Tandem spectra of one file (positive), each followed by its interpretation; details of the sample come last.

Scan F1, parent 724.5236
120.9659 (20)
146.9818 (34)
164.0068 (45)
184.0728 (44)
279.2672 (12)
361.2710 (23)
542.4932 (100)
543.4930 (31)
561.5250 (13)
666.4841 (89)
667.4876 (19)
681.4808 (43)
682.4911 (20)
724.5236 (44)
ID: Tentative composition C41H75NO7P+. A better scan would help confirm this. Retention 730 s.
Assigned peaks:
- 279.2672 C19H35O+
- 542.4932 C36H64NO2+
- 543.4930 C40H63+
- 561.5250 C37H69O3+
- 666.4841 C38H69NO6P+ loss of C3H6O
- 682.4911 C39H71O7P+•
- 724.5236 C41H75NO7P+ precursor

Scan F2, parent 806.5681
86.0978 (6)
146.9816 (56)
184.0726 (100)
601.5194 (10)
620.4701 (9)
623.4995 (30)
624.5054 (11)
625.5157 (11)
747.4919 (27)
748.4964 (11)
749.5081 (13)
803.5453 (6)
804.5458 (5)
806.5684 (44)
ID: C46H81NO8P+; most likely C46H80NO8P as [M+H]+. No structure assigned. Class: Glycerophospholipids. A better scan would help confirm this. Retention 731 s.
Assigned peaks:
- 601.5194 C39H69O4+
- 623.4995 C34H72O7P+
- 625.5157 C34H74O7P+
- 806.5684 C46H81NO8P+ precursor

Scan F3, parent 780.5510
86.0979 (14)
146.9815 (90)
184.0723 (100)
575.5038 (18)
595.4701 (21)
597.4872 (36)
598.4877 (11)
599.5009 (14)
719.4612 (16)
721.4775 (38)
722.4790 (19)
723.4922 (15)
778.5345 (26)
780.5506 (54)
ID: A weak lead: PC 36:5, C44H78NO8P, [M+H]+. Retention 731 s.
Assigned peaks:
- 575.5038 C37H67O4+
- 599.5009 C39H67O4+
- 721.4775 C41H70O8P+ loss of C3H9N
- 780.5506 C44H79NO8P+ precursor

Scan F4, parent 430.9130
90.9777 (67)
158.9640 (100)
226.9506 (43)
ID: Reads as salt cluster ion (C6H6O12Na7+). Retention 733 s.

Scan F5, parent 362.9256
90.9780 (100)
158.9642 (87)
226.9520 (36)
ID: Reads as salt cluster ion (C5H5O10Na6+). Retention 733 s.

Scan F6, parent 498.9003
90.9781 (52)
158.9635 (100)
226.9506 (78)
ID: Reads as salt cluster ion (C7H3O10F6Na6+). Retention 733 s.

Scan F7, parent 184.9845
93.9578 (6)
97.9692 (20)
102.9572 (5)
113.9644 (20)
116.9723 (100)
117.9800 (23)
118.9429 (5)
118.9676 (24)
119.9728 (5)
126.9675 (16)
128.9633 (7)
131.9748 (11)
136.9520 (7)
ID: Likely inorganic or metal-containing ion. Retention 736 s.

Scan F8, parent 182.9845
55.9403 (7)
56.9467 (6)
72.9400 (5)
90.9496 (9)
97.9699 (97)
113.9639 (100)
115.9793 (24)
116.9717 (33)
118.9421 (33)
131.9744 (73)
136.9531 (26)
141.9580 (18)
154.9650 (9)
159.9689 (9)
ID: Likely inorganic or metal-containing ion. Retention 740 s.

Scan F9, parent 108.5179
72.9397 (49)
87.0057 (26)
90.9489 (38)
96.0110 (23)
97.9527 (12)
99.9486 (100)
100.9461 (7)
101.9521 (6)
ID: Likely inorganic or metal-containing ion. A better scan would help confirm this. Retention 747 s.

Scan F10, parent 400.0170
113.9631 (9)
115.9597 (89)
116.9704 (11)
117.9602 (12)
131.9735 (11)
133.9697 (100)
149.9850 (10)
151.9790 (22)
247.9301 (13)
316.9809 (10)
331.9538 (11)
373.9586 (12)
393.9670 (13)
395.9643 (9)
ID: Likely inorganic or metal-containing ion. Retention 750 s.

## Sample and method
Sample origin: Mus musculus
MS platform: impact
Preparation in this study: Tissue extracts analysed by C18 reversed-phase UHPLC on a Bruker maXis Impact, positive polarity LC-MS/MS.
Method: C18 RP-UHPLC positive maXis Impact
Material: uterus
